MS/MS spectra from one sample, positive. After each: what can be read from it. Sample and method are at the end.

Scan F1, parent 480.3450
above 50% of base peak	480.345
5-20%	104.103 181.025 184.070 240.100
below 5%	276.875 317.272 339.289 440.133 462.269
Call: The ion is C24H51NO6P+. RT 4.5 min.

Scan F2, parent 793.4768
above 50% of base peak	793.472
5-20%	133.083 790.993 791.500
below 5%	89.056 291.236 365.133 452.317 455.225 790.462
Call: Ion formula probably C36H73O18+. RT 4.6 min.

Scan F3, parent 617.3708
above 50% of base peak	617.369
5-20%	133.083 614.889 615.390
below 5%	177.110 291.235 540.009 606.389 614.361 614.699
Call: Ion formula probably C28H57O14+. A better scan would help confirm this. RT 4.6 min.

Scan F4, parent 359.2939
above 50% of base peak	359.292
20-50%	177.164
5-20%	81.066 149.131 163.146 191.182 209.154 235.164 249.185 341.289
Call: The ion is C24H39O2+. RT 4.7 min.

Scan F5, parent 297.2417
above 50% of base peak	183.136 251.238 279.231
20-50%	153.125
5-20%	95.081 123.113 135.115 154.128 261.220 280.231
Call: Ion C18H33O3+, likely [M+H]+ of C18H32O3; structure open. (p = 0.84). RT 4.7 min.
Annotated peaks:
- m/z 135.115 C10H15+
- m/z 183.136 C11H19O2+
- m/z 251.238 C17H31O+ (CH2O2 lost)
- m/z 261.220 C18H29O+ (2 H2O lost)
- m/z 279.231 C18H31O2+ (H2O lost)

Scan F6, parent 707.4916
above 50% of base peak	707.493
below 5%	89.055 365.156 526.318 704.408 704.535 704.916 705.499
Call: Ion formula probably C35H72NaO12+. This ion alone may not settle the call. RT 4.8 min.

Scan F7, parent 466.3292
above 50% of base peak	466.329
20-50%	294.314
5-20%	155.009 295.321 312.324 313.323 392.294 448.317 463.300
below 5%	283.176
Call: Likely the lipid LPE O-18:1 (C23H48NO6P, [M+H]+). (p = 0.84). RT 4.8 min.
Annotated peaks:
- m/z 155.009 C3H8O5P+
- m/z 294.314 C20H40N+
- m/z 312.324 C20H42NO+
- m/z 392.294 C20H43NO4P+ (C3H6O2 lost)
- m/z 448.317 C23H47NO5P+ (H2O lost)
- m/z 466.329 precursor

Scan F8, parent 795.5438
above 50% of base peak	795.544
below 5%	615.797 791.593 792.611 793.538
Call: Ion formula probably C39H80NaO14+. This ion alone may not settle the call. RT 4.8 min.

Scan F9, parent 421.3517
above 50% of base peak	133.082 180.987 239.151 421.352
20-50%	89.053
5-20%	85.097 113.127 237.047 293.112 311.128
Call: The ion is C23H49O6+. A better scan would help confirm this. Some main peaks are unassigned, so the spectrum may be mixed. RT 4.9 min.

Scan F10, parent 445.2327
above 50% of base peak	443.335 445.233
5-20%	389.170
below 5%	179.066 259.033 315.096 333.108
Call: Ion formula probably C20H39NaO7P+. RT 4.9 min.

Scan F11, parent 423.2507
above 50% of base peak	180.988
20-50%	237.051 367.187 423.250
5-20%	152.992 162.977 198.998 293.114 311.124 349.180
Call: Likely dibutyl 2-dibutoxyphosphorylbutanedioate, CCCCOC(=O)CC(C(=O)OCCCC)P(=O)(OCCCC)OCCCC (C20H39O7P, [M+H]+). (p = 0.76). RT 4.9 min.
Annotated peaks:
- m/z 162.977 C4H4O5P+
- m/z 180.988 C4H6O6P+
- m/z 198.998 C4H8O7P+
- m/z 237.051 C8H14O6P+
- m/z 293.114 C12H22O6P+
- m/z 311.124 C12H24O7P+
- m/z 367.187 C16H32O7P+ (C4H8 lost)
- m/z 423.250 precursor
Ranked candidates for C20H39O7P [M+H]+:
- dibutyl 2-dibutoxyphosphorylbutanedioate, CCCCOC(=O)CC(C(=O)OCCCC)P(=O)(OCCCC)OCCCC, p=0.76
- something else, p=0.24

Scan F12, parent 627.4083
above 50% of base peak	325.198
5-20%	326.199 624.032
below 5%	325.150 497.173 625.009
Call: [2M+Na]+ of C16H30O5; best candidate, uncertain: dibutyl 2-butoxybutanedioate, CCCCOC(=O)CC(OCCCC)C(=O)OCCCC. This ion alone may not settle the call. (p = 0.67). RT 4.9 min.

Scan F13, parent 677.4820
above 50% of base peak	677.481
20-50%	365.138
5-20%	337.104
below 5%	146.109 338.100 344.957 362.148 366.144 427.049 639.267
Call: Ion formula probably C34H70NaO11+. This ion alone may not settle the call. RT 5.0 min.

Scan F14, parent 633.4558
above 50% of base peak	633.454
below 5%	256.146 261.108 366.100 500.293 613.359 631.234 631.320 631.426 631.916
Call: Ion formula probably C32H66NaO10+. This ion alone may not settle the call. RT 5.0 min.

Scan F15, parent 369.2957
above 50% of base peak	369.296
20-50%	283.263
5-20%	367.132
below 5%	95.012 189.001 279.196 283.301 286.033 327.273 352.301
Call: Ion formula probably C22H41O4+. A better scan would help confirm this. (p = 0.72). RT 5.0 min.
Annotated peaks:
- m/z 95.012 C5H3O2+
- m/z 283.263 C18H35O2+ (C4H6O2 lost)
- m/z 369.296 precursor

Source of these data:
Species: Homo sapiens
Mass spectrometer: maXis
Material: feces
Clinical group: healthy
Dataset: DrugMetabolism
